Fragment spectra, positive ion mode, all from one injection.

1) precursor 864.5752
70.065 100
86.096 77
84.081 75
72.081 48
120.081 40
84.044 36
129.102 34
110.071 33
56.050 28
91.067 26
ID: Small ions: 110.071 C5H8N3+, 86.096 C5H12N+, 84.081 C5H10N+, 84.044 C4H6NO+, 72.081 C4H10N+, 70.065 C4H8N+, 56.050 C3H6N+. Possible markers: 110.071 (histidine immonium), 86.096 (leucine or isoleucine immonium), 84.081 (lysine or pipecolate immonium). No formula scored well. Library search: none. tR 5.1 min.

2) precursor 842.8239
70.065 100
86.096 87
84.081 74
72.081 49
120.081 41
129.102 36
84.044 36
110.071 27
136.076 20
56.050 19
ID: Small ions: 110.071 C5H8N3+, 86.096 C5H12N+, 84.081 C5H10N+, 84.044 C4H6NO+, 72.081 C4H10N+, 70.065 C4H8N+, 56.050 C3H6N+. Possible markers: 110.071 (histidine immonium), 86.096 (leucine or isoleucine immonium), 84.081 (lysine or pipecolate immonium). No formula scored well. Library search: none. tR 5.2 min.

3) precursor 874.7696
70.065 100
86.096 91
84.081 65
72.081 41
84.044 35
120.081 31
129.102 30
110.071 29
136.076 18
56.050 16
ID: Small ions: 110.071 C5H8N3+, 86.096 C5H12N+, 84.081 C5H10N+, 84.044 C4H6NO+, 72.081 C4H10N+, 70.065 C4H8N+, 56.050 C3H6N+. Possible markers: 110.071 (histidine immonium), 86.096 (leucine or isoleucine immonium), 84.081 (lysine or pipecolate immonium). No formula scored well. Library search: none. tR 5.2 min.

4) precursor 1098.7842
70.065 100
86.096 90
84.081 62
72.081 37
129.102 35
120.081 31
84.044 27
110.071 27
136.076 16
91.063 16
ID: Small ions: 110.071 C5H8N3+, 86.096 C5H12N+, 84.081 C5H10N+, 84.044 C4H6NO+, 72.081 C4H10N+, 70.065 C4H8N+. Possible markers: 110.071 (histidine immonium), 86.096 (leucine or isoleucine immonium), 84.081 (lysine or pipecolate immonium). No formula scored well. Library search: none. tR 5.2 min.

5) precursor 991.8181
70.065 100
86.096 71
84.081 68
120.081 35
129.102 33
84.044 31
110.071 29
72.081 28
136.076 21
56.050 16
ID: Small ions: 110.071 C5H8N3+, 86.096 C5H12N+, 84.081 C5H10N+, 84.044 C4H6NO+, 72.081 C4H10N+, 70.065 C4H8N+, 56.050 C3H6N+. Possible markers: 110.071 (histidine immonium), 86.096 (leucine or isoleucine immonium), 84.081 (lysine or pipecolate immonium). No formula scored well. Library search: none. tR 5.2 min.

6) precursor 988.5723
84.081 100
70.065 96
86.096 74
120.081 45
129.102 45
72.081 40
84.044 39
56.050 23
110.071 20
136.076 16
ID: Small ions: 110.071 C5H8N3+, 86.096 C5H12N+, 84.081 C5H10N+, 84.044 C4H6NO+, 72.081 C4H10N+, 70.065 C4H8N+, 56.050 C3H6N+. Possible markers: 110.071 (histidine immonium), 86.096 (leucine or isoleucine immonium), 84.081 (lysine or pipecolate immonium). No formula scored well. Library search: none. tR 5.2 min.

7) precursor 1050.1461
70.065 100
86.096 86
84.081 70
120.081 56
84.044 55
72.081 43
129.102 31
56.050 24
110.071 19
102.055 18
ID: Small ions: 110.071 C5H8N3+, 102.055 C4H8NO2+, 86.096 C5H12N+, 84.081 C5H10N+, 84.044 C4H6NO+, 72.081 C4H10N+, 70.065 C4H8N+, 56.050 C3H6N+. Possible markers: 110.071 (histidine immonium), 86.096 (leucine or isoleucine immonium), 84.081 (lysine or pipecolate immonium). No formula scored well. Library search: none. tR 5.2 min.

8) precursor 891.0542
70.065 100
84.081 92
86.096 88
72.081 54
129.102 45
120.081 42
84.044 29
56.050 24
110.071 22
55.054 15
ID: Small ions: 110.071 C5H8N3+, 86.096 C5H12N+, 84.081 C5H10N+, 84.044 C4H6NO+, 72.081 C4H10N+, 70.065 C4H8N+, 56.050 C3H6N+, 55.054 C4H7+. Possible markers: 110.071 (histidine immonium), 86.096 (leucine or isoleucine immonium), 84.081 (lysine or pipecolate immonium). No formula scored well. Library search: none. tR 5.2 min.

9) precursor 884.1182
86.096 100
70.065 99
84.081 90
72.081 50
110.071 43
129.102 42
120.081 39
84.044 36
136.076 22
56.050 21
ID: Small ions: 110.071 C5H8N3+, 86.096 C5H12N+, 84.081 C5H10N+, 84.044 C4H6NO+, 72.081 C4H10N+, 70.065 C4H8N+, 56.050 C3H6N+. Possible markers: 110.071 (histidine immonium), 86.096 (leucine or isoleucine immonium), 84.081 (lysine or pipecolate immonium). No formula scored well. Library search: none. tR 5.2 min.

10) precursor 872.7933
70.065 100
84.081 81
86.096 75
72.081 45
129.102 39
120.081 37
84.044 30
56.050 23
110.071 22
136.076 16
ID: Small ions: 110.071 C5H8N3+, 86.096 C5H12N+, 84.081 C5H10N+, 84.044 C4H6NO+, 72.081 C4H10N+, 70.065 C4H8N+, 56.050 C3H6N+. Possible markers: 110.071 (histidine immonium), 86.096 (leucine or isoleucine immonium), 84.081 (lysine or pipecolate immonium). No formula scored well. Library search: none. tR 5.2 min.

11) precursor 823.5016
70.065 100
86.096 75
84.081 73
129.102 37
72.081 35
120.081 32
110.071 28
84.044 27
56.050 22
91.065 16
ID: Small ions: 110.071 C5H8N3+, 86.096 C5H12N+, 84.081 C5H10N+, 84.044 C4H6NO+, 72.081 C4H10N+, 70.065 C4H8N+, 56.050 C3H6N+. Possible markers: 110.071 (histidine immonium), 86.096 (leucine or isoleucine immonium), 84.081 (lysine or pipecolate immonium). No formula scored well. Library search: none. tR 5.2 min.

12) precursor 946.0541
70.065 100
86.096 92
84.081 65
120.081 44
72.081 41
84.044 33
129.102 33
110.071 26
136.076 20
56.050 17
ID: Small ions: 110.071 C5H8N3+, 86.096 C5H12N+, 84.081 C5H10N+, 84.044 C4H6NO+, 72.081 C4H10N+, 70.065 C4H8N+, 56.050 C3H6N+. Possible markers: 110.071 (histidine immonium), 86.096 (leucine or isoleucine immonium), 84.081 (lysine or pipecolate immonium). No formula scored well. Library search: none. tR 5.2 min.

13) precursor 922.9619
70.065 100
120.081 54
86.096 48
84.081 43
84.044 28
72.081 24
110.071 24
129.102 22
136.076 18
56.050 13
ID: Small ions: 110.071 C5H8N3+, 86.096 C5H12N+, 84.081 C5H10N+, 84.044 C4H6NO+, 72.081 C4H10N+, 70.065 C4H8N+, 56.050 C3H6N+. Possible markers: 110.071 (histidine immonium), 86.096 (leucine or isoleucine immonium), 84.081 (lysine or pipecolate immonium). No formula scored well. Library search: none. tR 5.2 min.

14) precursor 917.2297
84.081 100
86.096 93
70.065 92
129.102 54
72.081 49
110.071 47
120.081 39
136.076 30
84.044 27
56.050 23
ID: Small ions: 110.071 C5H8N3+, 86.096 C5H12N+, 84.081 C5H10N+, 84.044 C4H6NO+, 72.081 C4H10N+, 70.065 C4H8N+, 56.050 C3H6N+. Possible markers: 110.071 (histidine immonium), 86.096 (leucine or isoleucine immonium), 84.081 (lysine or pipecolate immonium). No formula scored well. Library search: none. tR 5.2 min.

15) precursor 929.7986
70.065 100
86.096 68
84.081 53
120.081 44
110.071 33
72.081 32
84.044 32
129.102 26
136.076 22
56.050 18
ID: Small ions: 110.071 C5H8N3+, 86.096 C5H12N+, 84.081 C5H10N+, 84.044 C4H6NO+, 72.081 C4H10N+, 70.065 C4H8N+, 56.050 C3H6N+. Possible markers: 110.071 (histidine immonium), 86.096 (leucine or isoleucine immonium), 84.081 (lysine or pipecolate immonium). No formula scored well. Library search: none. tR 5.2 min.

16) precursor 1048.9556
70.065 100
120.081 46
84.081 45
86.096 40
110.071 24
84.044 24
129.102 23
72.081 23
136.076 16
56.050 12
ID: Small ions: 110.071 C5H8N3+, 86.096 C5H12N+, 84.081 C5H10N+, 84.044 C4H6NO+, 72.081 C4H10N+, 70.065 C4H8N+, 56.050 C3H6N+. Possible markers: 110.071 (histidine immonium), 86.096 (leucine or isoleucine immonium), 84.081 (lysine or pipecolate immonium). No formula scored well. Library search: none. tR 5.2 min.

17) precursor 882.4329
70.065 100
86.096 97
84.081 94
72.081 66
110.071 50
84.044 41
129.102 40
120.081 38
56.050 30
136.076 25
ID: Small ions: 110.071 C5H8N3+, 86.096 C5H12N+, 84.081 C5H10N+, 84.044 C4H6NO+, 72.081 C4H10N+, 70.065 C4H8N+, 56.050 C3H6N+. Possible markers: 110.071 (histidine immonium), 86.096 (leucine or isoleucine immonium), 84.081 (lysine or pipecolate immonium). No formula scored well. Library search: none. tR 5.2 min.

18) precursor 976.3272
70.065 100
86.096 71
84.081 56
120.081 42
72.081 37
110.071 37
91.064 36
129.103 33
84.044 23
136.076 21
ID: Small ions: 110.071 C5H8N3+, 86.096 C5H12N+, 84.081 C5H10N+, 84.044 C4H6NO+, 72.081 C4H10N+, 70.065 C4H8N+. Possible markers: 110.071 (histidine immonium), 86.096 (leucine or isoleucine immonium), 84.081 (lysine or pipecolate immonium). No formula scored well. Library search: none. tR 5.2 min.

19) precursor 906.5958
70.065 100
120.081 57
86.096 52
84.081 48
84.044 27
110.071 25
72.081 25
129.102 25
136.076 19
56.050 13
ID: Small ions: 110.071 C5H8N3+, 86.096 C5H12N+, 84.081 C5H10N+, 84.044 C4H6NO+, 72.081 C4H10N+, 70.065 C4H8N+, 56.050 C3H6N+. Possible markers: 110.071 (histidine immonium), 86.096 (leucine or isoleucine immonium), 84.081 (lysine or pipecolate immonium). No formula scored well. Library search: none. tR 5.2 min.

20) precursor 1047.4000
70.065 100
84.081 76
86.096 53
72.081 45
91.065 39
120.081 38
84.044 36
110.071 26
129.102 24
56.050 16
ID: Small ions: 110.071 C5H8N3+, 86.096 C5H12N+, 84.081 C5H10N+, 84.044 C4H6NO+, 72.081 C4H10N+, 70.065 C4H8N+, 56.050 C3H6N+. Possible markers: 110.071 (histidine immonium), 86.096 (leucine or isoleucine immonium), 84.081 (lysine or pipecolate immonium). No formula scored well. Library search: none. tR 5.2 min.

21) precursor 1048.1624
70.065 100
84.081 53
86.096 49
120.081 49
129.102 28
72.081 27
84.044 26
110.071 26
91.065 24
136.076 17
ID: Small ions: 110.071 C5H8N3+, 86.096 C5H12N+, 84.081 C5H10N+, 84.044 C4H6NO+, 72.081 C4H10N+, 70.065 C4H8N+. Possible markers: 110.071 (histidine immonium), 86.096 (leucine or isoleucine immonium), 84.081 (lysine or pipecolate immonium). No formula scored well. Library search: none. tR 5.2 min.

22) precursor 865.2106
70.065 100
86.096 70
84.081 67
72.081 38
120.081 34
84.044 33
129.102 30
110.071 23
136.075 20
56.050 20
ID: Small ions: 110.071 C5H8N3+, 86.096 C5H12N+, 84.081 C5H10N+, 84.044 C4H6NO+, 72.081 C4H10N+, 70.065 C4H8N+, 56.050 C3H6N+. Possible markers: 110.071 (histidine immonium), 86.096 (leucine or isoleucine immonium), 84.081 (lysine or pipecolate immonium). No formula scored well. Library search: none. tR 5.3 min.

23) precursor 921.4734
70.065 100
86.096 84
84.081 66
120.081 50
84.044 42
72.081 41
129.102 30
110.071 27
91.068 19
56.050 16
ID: Small ions: 110.071 C5H8N3+, 86.096 C5H12N+, 84.081 C5H10N+, 84.044 C4H6NO+, 72.081 C4H10N+, 70.065 C4H8N+, 56.050 C3H6N+. Possible markers: 110.071 (histidine immonium), 86.096 (leucine or isoleucine immonium), 84.081 (lysine or pipecolate immonium). No formula scored well. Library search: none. tR 5.3 min.

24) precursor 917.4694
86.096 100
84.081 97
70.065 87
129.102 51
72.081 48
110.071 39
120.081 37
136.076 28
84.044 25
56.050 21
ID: Small ions: 110.071 C5H8N3+, 86.096 C5H12N+, 84.081 C5H10N+, 84.044 C4H6NO+, 72.081 C4H10N+, 70.065 C4H8N+, 56.050 C3H6N+. Possible markers: 110.071 (histidine immonium), 86.096 (leucine or isoleucine immonium), 84.081 (lysine or pipecolate immonium). No formula scored well. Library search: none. tR 5.3 min.

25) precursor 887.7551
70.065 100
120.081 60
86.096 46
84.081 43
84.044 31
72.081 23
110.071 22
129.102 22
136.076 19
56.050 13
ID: Small ions: 110.071 C5H8N3+, 86.096 C5H12N+, 84.081 C5H10N+, 84.044 C4H6NO+, 72.081 C4H10N+, 70.065 C4H8N+, 56.050 C3H6N+. Possible markers: 110.071 (histidine immonium), 86.096 (leucine or isoleucine immonium), 84.081 (lysine or pipecolate immonium). No formula scored well. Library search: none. tR 5.3 min.

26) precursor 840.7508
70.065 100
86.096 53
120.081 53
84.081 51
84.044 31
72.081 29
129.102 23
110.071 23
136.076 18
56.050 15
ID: Small ions: 110.071 C5H8N3+, 86.096 C5H12N+, 84.081 C5H10N+, 84.044 C4H6NO+, 72.081 C4H10N+, 70.065 C4H8N+, 56.050 C3H6N+. Possible markers: 110.071 (histidine immonium), 86.096 (leucine or isoleucine immonium), 84.081 (lysine or pipecolate immonium). No formula scored well. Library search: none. tR 5.3 min.

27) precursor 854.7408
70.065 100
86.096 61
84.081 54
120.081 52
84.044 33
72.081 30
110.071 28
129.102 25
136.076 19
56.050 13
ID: Small ions: 110.071 C5H8N3+, 86.096 C5H12N+, 84.081 C5H10N+, 84.044 C4H6NO+, 72.081 C4H10N+, 70.065 C4H8N+, 56.050 C3H6N+. Possible markers: 110.071 (histidine immonium), 86.096 (leucine or isoleucine immonium), 84.081 (lysine or pipecolate immonium). No formula scored well. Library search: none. tR 5.3 min.

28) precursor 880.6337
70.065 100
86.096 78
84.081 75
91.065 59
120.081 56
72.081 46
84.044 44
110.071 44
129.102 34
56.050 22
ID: Small ions: 110.071 C5H8N3+, 86.096 C5H12N+, 84.081 C5H10N+, 84.044 C4H6NO+, 72.081 C4H10N+, 70.065 C4H8N+, 56.050 C3H6N+. Possible markers: 110.071 (histidine immonium), 86.096 (leucine or isoleucine immonium), 84.081 (lysine or pipecolate immonium). No formula scored well. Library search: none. tR 5.3 min.

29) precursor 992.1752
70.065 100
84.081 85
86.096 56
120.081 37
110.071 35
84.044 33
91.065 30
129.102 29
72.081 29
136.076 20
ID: Small ions: 110.071 C5H8N3+, 86.096 C5H12N+, 84.081 C5H10N+, 84.044 C4H6NO+, 72.081 C4H10N+, 70.065 C4H8N+. Possible markers: 110.071 (histidine immonium), 86.096 (leucine or isoleucine immonium), 84.081 (lysine or pipecolate immonium). No formula scored well. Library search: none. tR 5.3 min.

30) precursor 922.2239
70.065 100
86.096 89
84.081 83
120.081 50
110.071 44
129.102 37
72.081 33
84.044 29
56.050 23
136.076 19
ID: Small ions: 110.071 C5H8N3+, 86.096 C5H12N+, 84.081 C5H10N+, 84.044 C4H6NO+, 72.081 C4H10N+, 70.065 C4H8N+, 56.050 C3H6N+. Possible markers: 110.071 (histidine immonium), 86.096 (leucine or isoleucine immonium), 84.081 (lysine or pipecolate immonium). No formula scored well. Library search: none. tR 5.3 min.

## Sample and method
Source: Mus musculus
Mass spectrometer: Q Exactive
Extract: 70% methanol
Genotype: Baat knockout
Material: feces
Data set: BAAT knockout mouse metabolome
